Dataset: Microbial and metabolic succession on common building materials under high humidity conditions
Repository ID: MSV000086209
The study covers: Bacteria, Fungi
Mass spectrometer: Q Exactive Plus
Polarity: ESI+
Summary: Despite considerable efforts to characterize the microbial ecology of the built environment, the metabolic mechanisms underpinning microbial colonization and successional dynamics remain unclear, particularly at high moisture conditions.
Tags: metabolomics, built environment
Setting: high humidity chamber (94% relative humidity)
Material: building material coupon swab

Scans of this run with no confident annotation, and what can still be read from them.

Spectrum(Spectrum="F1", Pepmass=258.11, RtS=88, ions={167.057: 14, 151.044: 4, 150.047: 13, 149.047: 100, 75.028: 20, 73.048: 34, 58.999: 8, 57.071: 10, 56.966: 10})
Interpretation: Likely siloxane background ion.

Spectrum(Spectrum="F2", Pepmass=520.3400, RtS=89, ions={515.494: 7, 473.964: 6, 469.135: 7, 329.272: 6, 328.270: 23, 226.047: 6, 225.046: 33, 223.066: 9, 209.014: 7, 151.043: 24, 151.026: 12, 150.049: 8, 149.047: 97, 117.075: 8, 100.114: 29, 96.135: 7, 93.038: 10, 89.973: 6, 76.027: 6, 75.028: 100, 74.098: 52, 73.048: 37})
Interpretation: Likely siloxane background ion. This scan alone may not settle the call.

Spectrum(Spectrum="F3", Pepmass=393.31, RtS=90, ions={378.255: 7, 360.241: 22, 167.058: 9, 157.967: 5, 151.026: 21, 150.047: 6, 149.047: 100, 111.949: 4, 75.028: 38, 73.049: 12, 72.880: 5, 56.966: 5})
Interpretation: Likely siloxane background ion.

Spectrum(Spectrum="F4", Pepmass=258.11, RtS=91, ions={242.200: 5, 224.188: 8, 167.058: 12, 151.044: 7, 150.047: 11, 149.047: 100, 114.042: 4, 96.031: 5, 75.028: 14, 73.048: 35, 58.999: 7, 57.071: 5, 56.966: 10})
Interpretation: Likely siloxane background ion.

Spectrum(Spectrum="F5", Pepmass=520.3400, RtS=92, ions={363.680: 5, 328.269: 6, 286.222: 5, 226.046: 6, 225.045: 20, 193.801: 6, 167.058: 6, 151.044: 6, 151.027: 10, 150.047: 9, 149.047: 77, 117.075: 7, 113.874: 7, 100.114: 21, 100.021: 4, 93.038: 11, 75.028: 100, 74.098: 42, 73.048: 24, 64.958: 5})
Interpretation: Likely siloxane background ion. This scan alone may not settle the call.

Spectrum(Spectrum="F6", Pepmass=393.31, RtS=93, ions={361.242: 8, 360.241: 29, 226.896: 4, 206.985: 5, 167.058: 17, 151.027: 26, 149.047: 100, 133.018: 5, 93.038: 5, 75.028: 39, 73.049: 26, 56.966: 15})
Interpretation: Likely siloxane background ion.

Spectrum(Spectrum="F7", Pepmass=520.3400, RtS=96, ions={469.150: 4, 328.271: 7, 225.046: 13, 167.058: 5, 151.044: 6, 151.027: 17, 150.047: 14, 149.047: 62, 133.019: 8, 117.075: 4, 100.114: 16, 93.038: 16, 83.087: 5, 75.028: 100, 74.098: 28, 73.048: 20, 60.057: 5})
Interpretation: Likely siloxane background ion. This scan alone may not settle the call.

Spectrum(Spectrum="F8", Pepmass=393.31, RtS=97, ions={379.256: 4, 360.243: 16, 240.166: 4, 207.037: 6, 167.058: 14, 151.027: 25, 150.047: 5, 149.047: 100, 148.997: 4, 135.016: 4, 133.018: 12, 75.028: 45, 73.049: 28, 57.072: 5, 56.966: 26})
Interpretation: Likely siloxane background ion.

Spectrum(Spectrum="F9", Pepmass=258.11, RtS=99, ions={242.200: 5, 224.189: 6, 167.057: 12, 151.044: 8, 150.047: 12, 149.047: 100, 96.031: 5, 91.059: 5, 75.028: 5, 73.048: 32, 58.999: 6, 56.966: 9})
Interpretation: Likely siloxane background ion.

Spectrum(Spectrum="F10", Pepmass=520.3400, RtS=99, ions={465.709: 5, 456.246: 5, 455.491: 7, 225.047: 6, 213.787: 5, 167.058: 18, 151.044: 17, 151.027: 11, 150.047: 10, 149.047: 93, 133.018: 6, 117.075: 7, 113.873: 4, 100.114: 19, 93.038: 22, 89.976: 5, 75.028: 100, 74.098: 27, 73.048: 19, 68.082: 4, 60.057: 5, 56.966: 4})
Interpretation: Likely siloxane background ion.

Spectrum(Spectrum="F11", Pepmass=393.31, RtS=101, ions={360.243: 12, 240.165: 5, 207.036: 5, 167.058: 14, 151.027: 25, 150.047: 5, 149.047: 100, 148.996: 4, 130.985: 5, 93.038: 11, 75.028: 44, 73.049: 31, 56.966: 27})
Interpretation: Likely siloxane background ion.

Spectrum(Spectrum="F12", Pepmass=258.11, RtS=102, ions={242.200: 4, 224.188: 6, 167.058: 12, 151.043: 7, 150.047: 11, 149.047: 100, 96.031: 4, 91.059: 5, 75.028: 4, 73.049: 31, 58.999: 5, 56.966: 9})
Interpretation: Likely siloxane background ion.

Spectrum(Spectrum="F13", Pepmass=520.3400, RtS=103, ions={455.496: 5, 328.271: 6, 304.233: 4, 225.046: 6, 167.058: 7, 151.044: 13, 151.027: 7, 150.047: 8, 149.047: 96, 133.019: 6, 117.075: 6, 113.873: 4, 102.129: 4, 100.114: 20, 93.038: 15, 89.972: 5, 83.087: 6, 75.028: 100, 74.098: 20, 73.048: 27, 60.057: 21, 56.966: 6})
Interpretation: Likely siloxane background ion.

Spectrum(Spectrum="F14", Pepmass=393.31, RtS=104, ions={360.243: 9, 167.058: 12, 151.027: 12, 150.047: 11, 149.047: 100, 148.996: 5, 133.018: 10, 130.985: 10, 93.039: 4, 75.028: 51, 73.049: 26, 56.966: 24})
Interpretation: Likely siloxane background ion.

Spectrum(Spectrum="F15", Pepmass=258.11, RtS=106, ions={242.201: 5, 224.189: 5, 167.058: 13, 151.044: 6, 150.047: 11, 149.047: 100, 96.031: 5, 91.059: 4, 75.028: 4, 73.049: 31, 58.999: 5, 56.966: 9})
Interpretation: Likely siloxane background ion.

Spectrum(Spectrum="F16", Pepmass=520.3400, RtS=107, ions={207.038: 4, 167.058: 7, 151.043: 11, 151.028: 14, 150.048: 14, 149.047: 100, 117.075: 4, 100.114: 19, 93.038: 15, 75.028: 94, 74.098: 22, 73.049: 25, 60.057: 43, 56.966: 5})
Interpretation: Likely siloxane background ion.

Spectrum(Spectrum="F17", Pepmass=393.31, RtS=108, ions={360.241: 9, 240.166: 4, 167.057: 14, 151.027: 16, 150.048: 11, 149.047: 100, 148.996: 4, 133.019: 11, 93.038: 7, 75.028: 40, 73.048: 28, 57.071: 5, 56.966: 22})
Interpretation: Likely siloxane background ion.

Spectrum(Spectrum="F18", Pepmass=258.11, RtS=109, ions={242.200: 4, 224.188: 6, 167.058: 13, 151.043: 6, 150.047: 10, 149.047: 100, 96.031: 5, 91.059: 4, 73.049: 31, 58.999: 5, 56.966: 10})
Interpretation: Likely siloxane background ion.

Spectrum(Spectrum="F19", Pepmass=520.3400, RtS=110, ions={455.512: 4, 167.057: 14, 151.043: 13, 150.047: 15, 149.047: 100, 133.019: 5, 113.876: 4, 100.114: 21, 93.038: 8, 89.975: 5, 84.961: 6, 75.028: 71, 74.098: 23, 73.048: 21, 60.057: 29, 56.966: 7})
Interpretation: Likely siloxane background ion. This scan alone may not settle the call.

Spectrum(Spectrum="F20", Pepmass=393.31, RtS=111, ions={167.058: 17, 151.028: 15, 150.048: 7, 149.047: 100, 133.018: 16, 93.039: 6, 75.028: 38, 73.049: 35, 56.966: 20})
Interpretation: Likely siloxane background ion.

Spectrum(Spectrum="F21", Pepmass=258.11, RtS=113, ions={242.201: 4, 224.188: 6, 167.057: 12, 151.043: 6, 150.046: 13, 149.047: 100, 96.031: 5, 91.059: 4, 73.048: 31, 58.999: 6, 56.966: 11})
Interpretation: Likely siloxane background ion.

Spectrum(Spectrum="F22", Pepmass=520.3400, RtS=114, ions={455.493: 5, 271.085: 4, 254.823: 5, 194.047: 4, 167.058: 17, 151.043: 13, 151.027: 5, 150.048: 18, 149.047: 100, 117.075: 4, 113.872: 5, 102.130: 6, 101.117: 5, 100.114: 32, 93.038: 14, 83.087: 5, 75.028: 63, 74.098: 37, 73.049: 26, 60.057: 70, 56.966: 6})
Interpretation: Likely siloxane background ion.
